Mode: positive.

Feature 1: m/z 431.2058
431.2053:999[C24H31O7+ (precursor)] 413.2348:257 413.1900:402 395.2268:327 385.1998:249 367.1891:251 161.0958:243[C11H13O+] 145.1013:246[C11H13+] 135.0804:246[C9H11O+] 133.1013:257[C10H13+] 119.0857:261[C9H11+] 107.0857:268[C8H11+] 105.0701:330[C8H9+] 95.0859:258[C7H11+]
Result: Best ion formula, uncertain: C24H31O7+. Estimated probability 0.82. Observed at 7.6 min.

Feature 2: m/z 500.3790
483.3539:44[C24H51O9+ loss of NH3] 464.2837:214 339.2683:67 233.1746:178[C12H25O4+] 175.1329:456[C9H19O3+] 159.1166:45[C12H15+] 147.1167:47[C11H15+] 135.1169:45[C10H15+] 126.0220:80 119.0858:46[C9H11+] 117.0912:999[C6H13O2+] 115.0757:133[C6H11O2+] 107.0856:56[C8H11+] 95.0860:51[C7H11+]
Result: Likely PPG (8), CC(O)COC(C)COC(C)COC(C)COC(C)COC(C)COC(C)COC(C)CO or a close isomer (C24H50O9, [M+NH4]+). Estimated probability 0.81. Observed at 7.6 min.
Ranked candidates for C24H50O9 [M+NH4]+: PPG (8), CC(O)COC(C)COC(C)COC(C)COC(C)COC(C)COC(C)COC(C)CO (0.21); not listed (0.79)

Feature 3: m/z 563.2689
373.1857:43[C18H29O8+ loss of C8H14O5] 345.1543:320[C16H25O8+] 245.1379:144[C12H21O5+] 217.1067:113[C10H17O5+] 173.0808:999[C8H13O4+] 155.0702:466[C8H11O3+] 129.0547:85[C6H9O3+] 111.0443:145[C6H7O2+] 101.0601:46[C5H9O2+] 83.0497:51[C5H7O+]
Result: Ion C26H43O13+, likely [M+H]+ of C26H42O13; structure open. Estimated probability 0.81. Observed at 7.6 min.

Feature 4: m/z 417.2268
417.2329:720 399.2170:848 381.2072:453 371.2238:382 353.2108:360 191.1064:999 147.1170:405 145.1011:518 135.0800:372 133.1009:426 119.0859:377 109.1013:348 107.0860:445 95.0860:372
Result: Losses from the precursor: H2O to 399.2170, 2 H2O to 381.2072, CH2O2 + H2O to 353.2108. Low-mass fragments fit 147.1170 C11H15+, 145.1011 C11H13+, 133.1009 C10H13+, 119.0859 C9H11+, 109.1013 C8H13+, 107.0860 C8H11+, 95.0860 C7H11+. Formula: undetermined. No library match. Observed at 7.9 min.

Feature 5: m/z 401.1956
401.1945:909[C23H29O6+ (precursor)] 383.2221:504 383.1844:279 365.2116:174 234.1123:999 191.1065:293[C12H15O2+] 175.1118:198[C12H15O+] 173.0961:434[C12H13O+] 159.1166:181[C12H15+] 149.0962:172[C10H13O+] 145.1010:219[C11H13+] 121.1016:183[C9H13+] 119.0855:173[C9H11+] 93.0704:189[C7H9+]
Result: Best ion formula, uncertain: C23H29O6+. Estimated probability 0.79. Observed at 7.9 min.

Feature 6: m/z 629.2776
629.2780:999[C28H46NaO14+ (precursor)] 483.2219:13[C22H36NaO10+ loss of C6H10O4] 457.2026:20 439.1940:118[C20H32NaO9+ loss of C8H14O5] 413.1780:224[C18H30NaO9+] 395.1685:14[C18H28NaO8+] 369.1523:20[C16H26NaO8+] 351.1788:12[C17H28NaO6+] 257.0995:22[C10H18NaO6+] 217.1061:29 213.0742:12[C8H14NaO5+] 173.0814:24[C8H13O4+] 155.0705:50[C8H11O3+] 111.0448:15[C6H7O2+]
Result: Ion C28H46NaO14+, likely [M+Na]+ of C28H46O14; structure open. This ion alone may not settle the call. Estimated probability 0.83. Observed at 7.8 min.

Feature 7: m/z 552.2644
363.1649:61[C16H27O9+ loss of C8H15NO4] 345.1541:120[C16H25O8+] 277.1280:90[C12H21O7+] 259.1173:284[C12H19O6+] 241.1066:99[C12H17O5+] 191.0914:114[C8H15O5+] 173.0809:245[C8H13O4+] 155.0702:999[C8H11O3+] 105.0550:68[C4H9O3+] 87.0446:433[C4H7O2+]
Result: Likely CC(O)CC(=O)OC(C)CC(=O)OC(C)CC(=O)OC(C)CC(=O)OC(C)CC(=O)OC(C)CC(=O)O (C24H38O13, [M+NH4]+). Estimated probability 0.76. Observed at 7.8 min.
Ranked candidates for C24H38O13 [M+NH4]+: CC(O)CC(=O)OC(C)CC(=O)OC(C)CC(=O)OC(C)CC(=O)OC(C)CC(=O)OC(C)CC(=O)O (0.76); not listed (0.24)

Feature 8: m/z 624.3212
589.2831:139 545.2590:98[C26H41O12+ loss of C2H9NO2] 417.2115:126[C20H33O9+] 389.1805:81[C18H29O9+] 373.1870:179[C18H29O8+] 345.1547:169[C16H25O8+] 245.1389:102[C12H21O5+] 217.1068:623[C10H17O5+] 173.0810:999[C8H13O4+] 155.0702:767[C8H11O3+] 129.0547:135[C6H9O3+] 121.1011:79[C9H13+] 111.0443:264[C6H7O2+] 83.0496:111[C5H7O+]
Result: Ion C28H50NO14+, likely [M+NH4]+ of C28H46O14; structure open. Estimated probability 0.88. Observed at 7.9 min.

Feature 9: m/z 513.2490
495.2693:825 229.1228:693[C15H17O2+] 217.1228:840[C14H17O2+] 175.1121:717[C12H15O+] 173.0965:766[C12H13O+] 171.1172:683[C13H15+] 159.1173:895[C12H15+] 147.1170:761[C11H15+] 145.1013:994[C11H13+] 135.0808:755[C9H11O+] 133.1012:999[C10H13+] 119.0860:955[C9H11+] 107.0857:949[C8H11+] 95.0862:683[C7H11+]
Result: Best ion formula, uncertain: C29H37O8+. A better scan would help confirm this. Estimated probability 0.67. Observed at 7.8 min.

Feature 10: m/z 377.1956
377.1952:999[C21H29O6+ (precursor)] 359.1852:604[C21H27O5+ loss of H2O] 341.1741:294 331.1911:340[C20H27O4+ loss of CH2O2] 313.1800:354[C20H25O3+ loss of CH2O2 + H2O] 299.1642:299[C19H23O3+ loss of C2H6O3] 271.1686:248 229.1220:434[C15H17O2+ loss of C6H12O4] 211.1485:263[C16H19+ loss of C5H10O6] 137.0960:239[C9H13O+] 121.1013:271[C9H13+] 119.0858:263[C9H11+] 109.1017:308[C8H13+] 107.0856:309[C8H11+]
Result: Ion C21H29O6+, likely [M+H]+ of C21H28O6; structure open. Estimated probability 0.89. Observed at 7.6 min.

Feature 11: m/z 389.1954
389.1949:999[C22H29O6+ (precursor)] 371.2223:112 371.1848:340 353.1747:123[C22H25O4+ loss of 2 H2O] 343.1904:143[C21H27O4+ loss of CH2O2] 325.1797:146[C21H25O3+ loss of CH2O2 + H2O] 283.1693:100[C19H23O2+ loss of C3H6O4] 187.1114:93[C13H15O+] 161.0959:105[C11H13O+] 135.0807:110[C9H11O+] 121.1015:107[C9H13+] 119.0854:110[C9H11+] 107.0859:118[C8H11+] 95.0860:134[C7H11+]
Result: Ion C22H29O6+, likely [M+H]+ of C22H28O6; structure open. Estimated probability 0.81. Observed at 7.5 min.

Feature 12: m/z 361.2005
361.1996:999[C21H29O5+ (precursor)] 343.2279:129 343.1897:453 325.1798:135[C21H25O3+ loss of 2 H2O] 315.1955:217[C20H27O3+ loss of CH2O2] 301.1799:129[C19H25O3+ loss of C2H4O2] 297.1852:163[C20H25O2+ loss of CH2O2 + H2O] 283.1692:189[C19H23O2+ loss of C2H6O3] 159.1170:154[C12H15+] 157.1008:142[C12H13+] 145.1012:130[C11H13+] 133.1011:133[C10H13+] 107.0858:129[C8H11+] 95.0860:149[C7H11+]
Result: Composition C21H29O5+; not identified further. Estimated probability 1.00. Observed at 8.0 min.

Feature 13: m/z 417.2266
417.2285:995[C24H33O6+ (precursor)] 399.2207:999 399.1688:510 381.2065:413[C24H29O4+ loss of 2 H2O] 353.2110:405[C23H29O3+ loss of CH2O2 + H2O] 273.1103:580 161.0958:406[C11H13O+] 145.1013:391[C11H13+] 135.0803:372[C9H11O+] 133.1013:362[C10H13+] 123.0808:377[C8H11O+] 119.0858:397[C9H11+] 107.0859:376[C8H11+] 95.0860:370[C7H11+]
Result: Ion C24H33O6+, likely [M+H]+ of C24H32O6; structure open. Estimated probability 0.84. Observed at 7.5 min.
Ranked candidates for C24H32O6 [M+H]+: Asperterpene F, C=C1CC2C3(C)CCC(=O)C(C)(C)C3C(=O)C(O)C2(C)C2C(=O)OC(C)C(=O)C12C (0.13); Atranone C, CC1=CCC2=C(C(C)C)CC(=O)OC2(C)CCC(C)=C2OC(=O)C3C2C1OC3(C)O (0.04); not listed (0.83)

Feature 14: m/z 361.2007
361.2004:999[C21H29O5+ (precursor)] 343.1900:147[C21H27O4+ loss of H2O] 343.1522:39 315.1949:40 305.1738:51 297.1849:41[C20H25O2+ loss of CH2O2 + H2O] 287.1636:74 259.1690:51[C17H23O2+ loss of C4H6O3] 245.1533:39[C16H21O2+ loss of C5H8O3] 243.1378:55[C16H19O2+ loss of C5H10O3] 236.1404:55[C14H20O3+•] 231.1377:186[C15H19O2+ loss of C6H10O3] 203.1067:48[C13H15O2+ loss of C8H14O3] 179.1064:44[C11H15O2+ loss of C10H14O3]
Result: Ion C21H29O5+, likely [M+H]+ of C21H28O5; structure open. Estimated probability 0.77. Observed at 7.9 min.

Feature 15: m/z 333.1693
333.1686:999[C19H25O5+ (precursor)] 315.1954:928 315.1586:681[C19H23O4+ loss of H2O] 297.1850:406 287.2003:611 287.1642:555[C18H23O3+ loss of CH2O2] 273.1487:326[C17H21O3+ loss of C2H4O2] 269.1898:523 269.1536:485[C18H21O2+ loss of CH2O2 + H2O] 187.1118:341[C13H15O+ loss of C6H10O4] 171.1169:310[C13H15+ loss of C6H10O5] 159.1168:340[C12H15+ loss of C7H10O5] 119.0855:310[C9H11+] 107.0858:350[C8H11+]
Result: Composition C19H25O5+; not identified further. Estimated probability 1.00. Observed at 7.5 min.

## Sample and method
Source given for the study: environmental samples
Acquired on: Q Exactive
Preparation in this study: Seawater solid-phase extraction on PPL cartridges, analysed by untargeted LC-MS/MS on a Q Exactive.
Material: coastal sea water DOM
Extract: PPL solid-phase extraction
Study: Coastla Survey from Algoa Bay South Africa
